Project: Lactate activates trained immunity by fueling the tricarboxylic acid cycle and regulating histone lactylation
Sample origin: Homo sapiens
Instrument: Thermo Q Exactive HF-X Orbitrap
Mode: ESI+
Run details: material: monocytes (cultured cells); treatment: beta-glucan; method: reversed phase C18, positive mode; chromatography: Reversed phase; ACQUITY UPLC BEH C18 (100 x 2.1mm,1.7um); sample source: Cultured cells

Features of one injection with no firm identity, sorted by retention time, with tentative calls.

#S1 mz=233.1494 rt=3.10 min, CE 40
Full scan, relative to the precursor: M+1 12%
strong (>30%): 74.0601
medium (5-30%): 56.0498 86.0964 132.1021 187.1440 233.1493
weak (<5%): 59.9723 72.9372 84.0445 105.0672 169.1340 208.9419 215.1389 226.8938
Neutral losses: CH2O2 to 187.1440. Likely formula C10H20N2O4 ([M+H]+, ion C10H21N2O4+). Likely class: Carboxylic acids and derivatives.
Possible structures for C10H20N2O4 [M+H]+ (probability): 30% Threonylleucine, CC(C)CC(NC(=O)C(N)C(C)O)C(=O)O; 10% Thr-Ile, CCC(C)C(NC(=O)C(N)C(C)O)C(=O)O; 60% not listed

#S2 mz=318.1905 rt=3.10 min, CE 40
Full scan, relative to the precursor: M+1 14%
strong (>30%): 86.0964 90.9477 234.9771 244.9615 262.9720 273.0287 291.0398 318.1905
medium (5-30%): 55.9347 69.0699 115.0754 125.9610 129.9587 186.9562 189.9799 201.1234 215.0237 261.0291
Ion formula C15H28NO6+; adduct and structure open. This scan alone may not settle the call. Some main peaks are unassigned, so the spectrum may be mixed.

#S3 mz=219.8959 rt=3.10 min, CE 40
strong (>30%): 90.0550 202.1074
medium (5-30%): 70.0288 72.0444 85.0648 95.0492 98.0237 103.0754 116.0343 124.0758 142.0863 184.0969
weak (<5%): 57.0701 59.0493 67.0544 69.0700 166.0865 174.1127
No formula scored well. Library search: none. The spectrum may be mixed.

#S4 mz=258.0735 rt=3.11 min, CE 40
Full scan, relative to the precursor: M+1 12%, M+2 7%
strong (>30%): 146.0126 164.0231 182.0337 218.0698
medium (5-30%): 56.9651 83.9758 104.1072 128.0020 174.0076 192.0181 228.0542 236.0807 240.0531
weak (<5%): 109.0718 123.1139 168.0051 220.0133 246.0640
[M+K]+ of C9H17NO5, probably pantothenic acid, CC(C)(CO)C(O)C(=O)NCCC(=O)O. This ion alone may not settle the call.

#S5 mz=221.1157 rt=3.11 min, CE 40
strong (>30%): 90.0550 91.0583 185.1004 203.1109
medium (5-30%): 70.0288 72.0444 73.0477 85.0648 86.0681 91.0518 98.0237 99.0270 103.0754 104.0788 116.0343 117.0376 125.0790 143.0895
Low-mass fragments fit 103.0754 C5H11O2+, 85.0648 C5H9O+, 72.0444 C3H6NO+, 70.0288 C3H4NO+. No formula scored well. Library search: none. The spectrum may be mixed.

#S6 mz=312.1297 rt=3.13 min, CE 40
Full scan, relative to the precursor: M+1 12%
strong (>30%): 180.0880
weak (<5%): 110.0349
Neutral losses: C5H8O4 to 180.0880. [M+H]+ of C12H17N5O5, probably N2,N2-Dimethylguanosine, CN(C)c1nc2c(ncn2C2OC(CO)C(O)C2O)c(=O)[nH]1. Likely class: Purine nucleosides.
Possible structures for C12H17N5O5 [M+H]+ (probability): 86% N2,N2-Dimethylguanosine, CN(C)c1nc2c(ncn2C2OC(CO)C(O)C2O)c(=O)[nH]1; 14% not listed

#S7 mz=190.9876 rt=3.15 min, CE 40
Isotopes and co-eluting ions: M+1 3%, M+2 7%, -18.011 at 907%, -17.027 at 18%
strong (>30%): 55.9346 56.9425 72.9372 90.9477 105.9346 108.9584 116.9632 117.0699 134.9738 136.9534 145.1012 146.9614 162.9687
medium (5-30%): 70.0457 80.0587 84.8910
Reads as inorganic or metal-containing ion.

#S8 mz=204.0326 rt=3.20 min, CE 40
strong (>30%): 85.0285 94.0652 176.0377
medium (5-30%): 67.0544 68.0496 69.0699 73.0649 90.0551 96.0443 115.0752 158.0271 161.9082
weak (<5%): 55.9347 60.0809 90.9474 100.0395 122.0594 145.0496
Neutral losses: CO to 176.0377. Main product ions: 176.0377 C6H10NO3S+, 96.0443 C5H6NO+, 94.0652 C6H8N+, 90.0551 C3H8NO2+, 85.0285 C4H5O2+, 68.0496 C4H6N+. Best ion formula, uncertain: C7H10NO4S+. The spectrum may be mixed.

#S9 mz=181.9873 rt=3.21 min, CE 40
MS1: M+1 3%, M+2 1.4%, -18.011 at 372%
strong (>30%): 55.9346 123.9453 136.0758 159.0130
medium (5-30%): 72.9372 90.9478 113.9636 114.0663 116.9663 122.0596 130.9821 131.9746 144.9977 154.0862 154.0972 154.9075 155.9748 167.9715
Reads as inorganic or metal-containing ion.

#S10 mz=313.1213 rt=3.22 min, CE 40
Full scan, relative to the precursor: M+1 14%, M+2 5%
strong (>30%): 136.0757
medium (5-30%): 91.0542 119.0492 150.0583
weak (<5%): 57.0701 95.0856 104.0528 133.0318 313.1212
Peaks explained: 136.0757 C8H10NO+, 91.0542 C7H7+. Likely Tyr-Met, CSCCC(NC(=O)C(N)Cc1ccc(O)cc1)C(=O)O or a close isomer (C14H20N2O4S, [M+H]+). Likely class: Carboxylic acids and derivatives.
Possible structures for C14H20N2O4S [M+H]+ (probability): 70% Tyr-Met, CSCCC(NC(=O)C(N)Cc1ccc(O)cc1)C(=O)O; 4% Methionyl-tyrosine, CSCCC(N)C(=O)NC(Cc1ccc(O)cc1)C(=O)O; 26% not listed

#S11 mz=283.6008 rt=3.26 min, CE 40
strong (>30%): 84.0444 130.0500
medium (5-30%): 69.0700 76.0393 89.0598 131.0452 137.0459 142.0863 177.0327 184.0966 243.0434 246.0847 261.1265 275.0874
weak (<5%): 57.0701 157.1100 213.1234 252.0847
Reads as multiply charged ion. This ion alone may not settle the call. The spectrum may be mixed.

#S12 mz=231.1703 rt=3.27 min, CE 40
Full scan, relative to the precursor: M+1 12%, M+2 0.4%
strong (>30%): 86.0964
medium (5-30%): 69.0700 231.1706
[M+H]+ of C11H22N2O3; a weak lead is H-Ile-Val-OH, CCC(C)C(N)C(=O)NC(C(=O)O)C(C)C or something close to it.
Possible structures for C11H22N2O3 [M+H]+ (probability): 52% H-Ile-Val-OH, CCC(C)C(N)C(=O)NC(C(=O)O)C(C)C; 6% Leucylvaline, CC(C)CC(N)C(=O)NC(C(=O)O)C(C)C; 42% not listed

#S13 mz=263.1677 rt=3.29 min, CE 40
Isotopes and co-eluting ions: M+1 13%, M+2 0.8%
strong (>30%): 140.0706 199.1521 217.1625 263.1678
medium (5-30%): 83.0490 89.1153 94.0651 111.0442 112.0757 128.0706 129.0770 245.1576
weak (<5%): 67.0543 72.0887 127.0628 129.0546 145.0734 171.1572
Neutral losses: CH2O2 to 217.1625, CH2O2 + H2O to 199.1521. No formula scored well. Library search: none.

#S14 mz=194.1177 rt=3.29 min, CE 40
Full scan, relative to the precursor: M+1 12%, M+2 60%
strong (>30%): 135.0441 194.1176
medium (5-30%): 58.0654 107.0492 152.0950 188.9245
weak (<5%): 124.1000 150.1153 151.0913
Neutral losses: C3H9N to 135.0441. Fragments: 135.0441 C8H7O2+, 107.0492 C7H7O+, 58.0654 C3H8N+. Tentatively (4-carboxyphenyl)methyl-trimethylazanium, C[N+](C)(C)Cc1ccc(C(=O)O)cc1 (C11H16NO2, [M]+).
Possible structures for C11H16NO2 [M]+ (probability): 56% (4-carboxyphenyl)methyl-trimethylazanium, C[N+](C)(C)Cc1ccc(C(=O)O)cc1; 6% (3-carboxyphenyl)methyl-trimethylazanium, C[N+](C)(C)Cc1cccc(C(=O)O)c1; 38% not listed

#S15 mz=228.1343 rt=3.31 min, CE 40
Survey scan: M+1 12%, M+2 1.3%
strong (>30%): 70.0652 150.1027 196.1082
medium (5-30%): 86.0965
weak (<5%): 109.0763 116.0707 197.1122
Neutral losses: CH4O to 196.1082. Best ion formula, uncertain: C10H18N3O3+. This spectrum alone may not be enough to confirm it.
Possible structures for C10H17N3O3 [M+H]+ (probability): 10% CCC(C)C(NC(=O)C=CC(=N)N)C(=O)O (in silico); 90% not listed

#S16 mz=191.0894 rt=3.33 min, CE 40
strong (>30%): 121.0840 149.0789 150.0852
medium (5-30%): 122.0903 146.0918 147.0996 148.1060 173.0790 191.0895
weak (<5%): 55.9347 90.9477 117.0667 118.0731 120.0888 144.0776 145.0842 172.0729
Neutral losses: C2H2O to 149.0789, CO2 to 147.0996. Low-mass fragments fit 146.0918 C5H12N3O2+. No formula scored well. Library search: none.

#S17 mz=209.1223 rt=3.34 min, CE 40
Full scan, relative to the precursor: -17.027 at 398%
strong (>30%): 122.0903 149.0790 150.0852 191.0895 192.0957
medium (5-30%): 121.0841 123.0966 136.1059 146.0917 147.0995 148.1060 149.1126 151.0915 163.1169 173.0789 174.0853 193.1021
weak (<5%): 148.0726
Neutral losses: NH3 to 192.0957. Low-mass fragments fit 146.0917 C5H12N3O2+. No formula scored well. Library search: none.

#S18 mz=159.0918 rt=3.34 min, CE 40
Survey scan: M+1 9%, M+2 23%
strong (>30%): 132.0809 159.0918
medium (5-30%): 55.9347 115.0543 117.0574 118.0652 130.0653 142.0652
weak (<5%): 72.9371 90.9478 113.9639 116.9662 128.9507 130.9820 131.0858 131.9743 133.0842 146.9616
Neutral losses: NH3 to 142.0652, HCN to 132.0809. Fragment formulas: 142.0652 C10H8N+, 132.0809 C9H10N+, 130.0653 C9H8N+, 118.0652 C8H8N+, 115.0543 C9H7+. Likely formula C10H10N2 ([M+H]+, ion C10H11N2+).
Possible structures for C10H10N2 [M+H]+ (probability): 15% 1,2,3,4-tetrahydropyrrolo[2,3-b]indole, c1ccc2c3c([nH]c2c1)NCC3; 85% not listed

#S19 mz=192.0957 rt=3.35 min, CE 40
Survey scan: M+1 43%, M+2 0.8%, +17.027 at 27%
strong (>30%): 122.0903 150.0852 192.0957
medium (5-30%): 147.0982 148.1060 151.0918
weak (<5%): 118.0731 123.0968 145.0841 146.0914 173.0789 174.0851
Neutral losses: C2H2O to 150.0852, CO2 to 148.1060. No formula scored well. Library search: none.

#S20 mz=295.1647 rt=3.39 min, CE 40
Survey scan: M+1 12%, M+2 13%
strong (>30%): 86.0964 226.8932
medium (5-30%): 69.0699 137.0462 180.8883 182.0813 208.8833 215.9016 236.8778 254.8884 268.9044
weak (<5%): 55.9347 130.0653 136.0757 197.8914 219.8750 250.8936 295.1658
Fragment formulas: 182.0813 C9H12NO3+, 86.0964 C5H12N+, 69.0699 C5H9+. Likely Ile-Tyr, CCC(C)C(N)C(=O)NC(Cc1ccc(O)cc1)C(=O)O or a close isomer (C15H22N2O4, [M+H]+). Likely class: Carboxylic acids and derivatives.
Possible structures for C15H22N2O4 [M+H]+ (probability): 24% Ile-Tyr, CCC(C)C(N)C(=O)NC(Cc1ccc(O)cc1)C(=O)O; 4% H-Leu-Tyr-OH, CC(C)CC(N)C(=O)NC(Cc1ccc(O)cc1)C(=O)O; 72% not listed

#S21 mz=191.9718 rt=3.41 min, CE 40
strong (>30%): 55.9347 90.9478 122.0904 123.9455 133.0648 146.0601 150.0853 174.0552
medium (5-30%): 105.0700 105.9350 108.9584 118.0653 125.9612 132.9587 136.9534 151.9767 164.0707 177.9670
Reads as inorganic or metal-containing ion. This scan alone may not settle the call. The spectrum may be mixed.

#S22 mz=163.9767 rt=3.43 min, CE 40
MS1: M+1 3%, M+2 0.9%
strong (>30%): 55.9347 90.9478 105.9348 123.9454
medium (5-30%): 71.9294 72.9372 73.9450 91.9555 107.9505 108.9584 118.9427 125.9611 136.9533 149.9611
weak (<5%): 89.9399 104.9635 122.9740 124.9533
Reads as inorganic or metal-containing ion.

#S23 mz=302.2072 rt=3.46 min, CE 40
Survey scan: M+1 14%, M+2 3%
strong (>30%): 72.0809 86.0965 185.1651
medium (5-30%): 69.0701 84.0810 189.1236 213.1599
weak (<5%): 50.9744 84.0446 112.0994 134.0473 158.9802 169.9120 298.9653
Fragments: 213.1599 C11H21N2O2+, 189.1236 C8H17N2O3+, 185.1651 C10H21N2O+, 86.0965 C5H12N+, 72.0809 C4H10N+, 69.0701 C5H9+. [M+H]+ of C14H27N3O4; a weak lead is Ile-Val-Ala, CCC(C)C(N)C(=O)NC(C(=O)NC(C)C(=O)O)C(C)C or something close to it.
Possible structures for C14H27N3O4 [M+H]+ (probability): 24% Ile-Val-Ala, CCC(C)C(N)C(=O)NC(C(=O)NC(C)C(=O)O)C(C)C; 4% Val-Ile-Ala, CCC(C)C(NC(=O)C(N)C(C)C)C(=O)NC(C)C(=O)O; 3% Leu-Val-Ala, CC(C)CC(N)C(=O)NC(C(=O)NC(C)C(=O)O)C(C)C; 69% not listed

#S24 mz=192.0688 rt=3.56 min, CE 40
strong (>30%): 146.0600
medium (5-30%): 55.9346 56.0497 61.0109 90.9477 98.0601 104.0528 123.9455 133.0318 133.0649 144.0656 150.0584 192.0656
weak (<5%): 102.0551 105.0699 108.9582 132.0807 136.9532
Best ion formula, uncertain: C7H14NO3S+. This spectrum alone may not be enough to confirm it. The spectrum may be mixed.

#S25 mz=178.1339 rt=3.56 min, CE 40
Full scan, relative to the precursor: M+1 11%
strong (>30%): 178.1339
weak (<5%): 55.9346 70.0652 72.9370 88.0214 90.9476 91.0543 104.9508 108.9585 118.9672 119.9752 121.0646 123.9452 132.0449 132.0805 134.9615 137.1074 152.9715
Low-mass fragments fit 137.1074 C8H13N2+, 132.0805 C9H10N+, 91.0543 C7H7+, 70.0652 C4H8N+. Possible markers: 91.0543 (benzyl or tropylium), 70.0652 (proline immonium). No formula scored well. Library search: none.
